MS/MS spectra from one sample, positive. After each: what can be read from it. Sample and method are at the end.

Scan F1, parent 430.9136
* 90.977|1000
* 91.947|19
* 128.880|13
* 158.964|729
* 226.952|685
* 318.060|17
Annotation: Reads as salt cluster ion (C6H6O12Na7+). (p = 0.84). RT = 7.7 min

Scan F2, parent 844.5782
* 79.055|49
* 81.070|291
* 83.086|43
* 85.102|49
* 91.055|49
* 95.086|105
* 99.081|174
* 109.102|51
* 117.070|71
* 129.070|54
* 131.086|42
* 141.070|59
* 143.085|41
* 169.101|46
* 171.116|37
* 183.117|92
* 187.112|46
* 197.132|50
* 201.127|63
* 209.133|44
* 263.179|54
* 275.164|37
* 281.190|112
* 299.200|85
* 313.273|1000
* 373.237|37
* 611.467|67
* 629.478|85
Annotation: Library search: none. No formula scored well. By mass alone: 141.070 C11H9+, 129.070 C10H9+, 117.070 C9H9+, 109.102 C8H13+, 99.081 C6H11O+, 95.086 C7H11+, 81.070 C6H9+. RT = 7.7 min

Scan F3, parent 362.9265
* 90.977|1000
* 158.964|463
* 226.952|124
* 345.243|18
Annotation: Reads as salt cluster ion (C5H5O10Na6+). (p = 0.94). RT = 7.7 min

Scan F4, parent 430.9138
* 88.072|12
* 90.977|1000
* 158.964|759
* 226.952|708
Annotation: Reads as salt cluster ion (C6H6O12Na7+). (p = 0.84). RT = 7.8 min

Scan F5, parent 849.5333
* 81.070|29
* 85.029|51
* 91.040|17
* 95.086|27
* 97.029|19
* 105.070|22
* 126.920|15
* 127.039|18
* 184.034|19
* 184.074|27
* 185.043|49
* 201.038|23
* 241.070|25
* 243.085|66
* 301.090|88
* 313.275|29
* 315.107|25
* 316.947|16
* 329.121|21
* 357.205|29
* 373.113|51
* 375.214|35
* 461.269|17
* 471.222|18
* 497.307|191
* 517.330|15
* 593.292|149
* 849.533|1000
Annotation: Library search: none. No formula scored well. By mass alone: 127.039 C6H7O3+, 105.070 C8H9+, 97.029 C5H5O2+, 95.086 C7H11+, 91.040 C3H7O3+, 85.029 C4H5O2+, 81.070 C6H9+. RT = 7.8 min

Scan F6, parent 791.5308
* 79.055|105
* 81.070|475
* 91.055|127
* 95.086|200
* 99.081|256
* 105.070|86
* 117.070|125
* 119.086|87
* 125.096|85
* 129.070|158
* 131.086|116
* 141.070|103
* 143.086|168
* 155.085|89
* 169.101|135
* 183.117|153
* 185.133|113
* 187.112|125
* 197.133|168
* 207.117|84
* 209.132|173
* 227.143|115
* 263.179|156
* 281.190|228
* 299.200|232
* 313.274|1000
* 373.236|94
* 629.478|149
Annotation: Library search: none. No formula scored well. Neutral losses: C6H10O5 to 629.478. By mass alone: 169.101 C13H13+, 143.086 C11H11+, 141.070 C11H9+, 131.086 C10H11+, 129.070 C10H9+, 125.096 C8H13O+, 119.086 C9H11+, 117.070 C9H9+, 105.070 C8H9+, 99.081 C6H11O+, 95.086 C7H11+, 91.055 C7H7+, 81.070 C6H9+, 79.055 C6H7+. RT = 7.8 min

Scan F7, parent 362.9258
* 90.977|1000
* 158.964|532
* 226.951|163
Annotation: Reads as salt cluster ion (C5H5O10Na6+). (p = 0.94). RT = 7.8 min

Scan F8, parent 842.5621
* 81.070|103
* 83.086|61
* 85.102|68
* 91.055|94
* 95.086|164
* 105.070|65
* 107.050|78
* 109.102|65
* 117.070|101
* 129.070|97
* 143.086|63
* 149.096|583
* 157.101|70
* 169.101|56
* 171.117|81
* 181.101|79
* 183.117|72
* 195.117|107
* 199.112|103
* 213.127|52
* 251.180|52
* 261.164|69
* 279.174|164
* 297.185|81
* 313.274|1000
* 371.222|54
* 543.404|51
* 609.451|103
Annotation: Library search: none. No formula scored well. By mass alone: 171.117 C13H15+, 157.101 C12H13+, 143.086 C11H11+, 129.070 C10H9+, 117.070 C9H9+, 109.102 C8H13+, 107.050 C7H7O+, 105.070 C8H9+, 95.086 C7H11+, 91.055 C7H7+, 85.102 C6H13+, 83.086 C6H11+, 81.070 C6H9+. RT = 7.9 min

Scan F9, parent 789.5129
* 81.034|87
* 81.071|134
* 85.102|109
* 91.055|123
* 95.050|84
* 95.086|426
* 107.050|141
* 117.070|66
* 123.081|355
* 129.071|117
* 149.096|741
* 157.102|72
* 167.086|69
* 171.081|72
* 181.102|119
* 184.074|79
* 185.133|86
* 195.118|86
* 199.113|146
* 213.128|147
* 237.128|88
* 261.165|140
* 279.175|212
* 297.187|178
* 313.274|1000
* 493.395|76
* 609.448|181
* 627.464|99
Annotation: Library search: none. No formula scored well. By mass alone: 157.102 C12H13+, 149.096 C10H13O+, 129.071 C10H9+, 123.081 C8H11O+, 117.070 C9H9+, 107.050 C7H7O+, 95.086 C7H11+, 91.055 C7H7+, 85.102 C6H13+, 81.071 C6H9+, 81.034 C5H5O+. RT = 7.9 min

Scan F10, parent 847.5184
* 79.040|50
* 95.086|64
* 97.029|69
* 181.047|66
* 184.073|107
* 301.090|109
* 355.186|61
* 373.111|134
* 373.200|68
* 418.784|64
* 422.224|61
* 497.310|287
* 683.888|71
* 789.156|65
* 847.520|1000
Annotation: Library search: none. No formula scored well. By mass alone: 97.029 C5H5O2+, 95.086 C7H11+. RT = 8.0 min

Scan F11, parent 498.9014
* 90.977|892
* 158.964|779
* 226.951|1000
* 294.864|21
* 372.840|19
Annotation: Reads as salt cluster ion (C7H3O10F6Na6+). (p = 0.96). RT = 8.0 min

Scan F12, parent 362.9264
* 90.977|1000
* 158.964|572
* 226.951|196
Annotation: Reads as inorganic or metal-containing ion. (p = 0.80). RT = 8.0 min

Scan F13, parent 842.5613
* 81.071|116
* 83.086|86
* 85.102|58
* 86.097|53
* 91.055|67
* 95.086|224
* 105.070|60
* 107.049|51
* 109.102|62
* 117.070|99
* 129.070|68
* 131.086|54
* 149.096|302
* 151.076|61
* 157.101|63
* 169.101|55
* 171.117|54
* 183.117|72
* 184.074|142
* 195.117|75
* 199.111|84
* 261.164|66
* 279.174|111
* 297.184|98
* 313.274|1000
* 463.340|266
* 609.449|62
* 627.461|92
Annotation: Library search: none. No formula scored well. By mass alone: 171.117 C13H15+, 169.101 C13H13+, 151.076 C9H11O2+, 131.086 C10H11+, 129.070 C10H9+, 117.070 C9H9+, 109.102 C8H13+, 107.049 C7H7O+, 105.070 C8H9+, 95.086 C7H11+, 91.055 C7H7+, 86.097 C5H12N+, 85.102 C6H13+, 83.086 C6H11+, 81.071 C6H9+. RT = 8.0 min

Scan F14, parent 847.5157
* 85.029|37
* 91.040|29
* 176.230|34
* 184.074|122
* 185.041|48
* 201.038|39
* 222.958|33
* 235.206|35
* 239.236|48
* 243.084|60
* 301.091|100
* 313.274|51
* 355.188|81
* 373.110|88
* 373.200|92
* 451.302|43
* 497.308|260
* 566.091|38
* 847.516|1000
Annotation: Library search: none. No formula scored well. By mass alone: 91.040 C3H7O3+, 85.029 C4H5O2+. RT = 8.0 min

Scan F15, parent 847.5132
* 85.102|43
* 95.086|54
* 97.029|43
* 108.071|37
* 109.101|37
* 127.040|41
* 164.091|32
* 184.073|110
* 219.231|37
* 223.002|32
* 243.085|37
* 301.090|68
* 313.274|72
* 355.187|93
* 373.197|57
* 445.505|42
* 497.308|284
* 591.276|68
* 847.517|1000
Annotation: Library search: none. No formula scored well. By mass alone: 127.040 C6H7O3+, 109.101 C8H13+, 97.029 C5H5O2+, 95.086 C7H11+, 85.102 C6H13+. RT = 8.1 min

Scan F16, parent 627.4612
* 81.070|98 = C6H9+
* 83.086|66 = C6H11+
* 85.101|67 = C6H13+
* 91.055|66 = C7H7+
* 95.086|135 = C7H11+
* 97.065|64 = C6H9O+
* 109.065|334 = C7H9O+
* 109.102|74 = C8H13+
* 115.076|87 = C6H11O2+
* 117.070|112 = C9H9+
* 141.070|70 = C11H9+
* 157.101|85 = C12H13+
* 173.097|67 = C12H13O+
* 181.102|76 = C14H13+
* 183.117|104 = C14H15+
* 195.118|75 = C15H15+
* 199.112|85 = C14H15O+
* 201.128|88 = C14H17O+
* 207.117|76 = C16H15+
* 213.128|164 = C15H17O+
* 225.129|61 = C16H17O+
* 241.160|82 = C17H21O+
* 261.164|67 = C20H21+
* 279.174|138 = C20H23O+
* 297.185|308
* 313.274|1000 = C19H37O3+
* 371.222|63 = C23H31O4+
* 627.462|137 = C39H63O6+ precursor
Annotation: Ion formula probably C39H63O6+. (p = 0.53). RT = 8.1 min

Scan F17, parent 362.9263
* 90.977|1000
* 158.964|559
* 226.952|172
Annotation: Reads as salt cluster ion (C5H5O10Na6+). (p = 0.94). RT = 8.1 min

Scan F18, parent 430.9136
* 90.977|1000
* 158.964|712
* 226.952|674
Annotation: Reads as salt cluster ion (C6H6O12Na7+). (p = 0.84). RT = 8.2 min

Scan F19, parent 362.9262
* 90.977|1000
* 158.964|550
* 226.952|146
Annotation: Reads as salt cluster ion (C5H5O10Na6+). (p = 0.94). RT = 8.2 min

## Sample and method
Organism or sample type: Stachytarpheta cayennensis
Acquired on: Q Exactive
Latitude and longitude as deposited: 21.64 N, 158.07 W
Material: plant
Extract: methanol-water (4:1)
Method: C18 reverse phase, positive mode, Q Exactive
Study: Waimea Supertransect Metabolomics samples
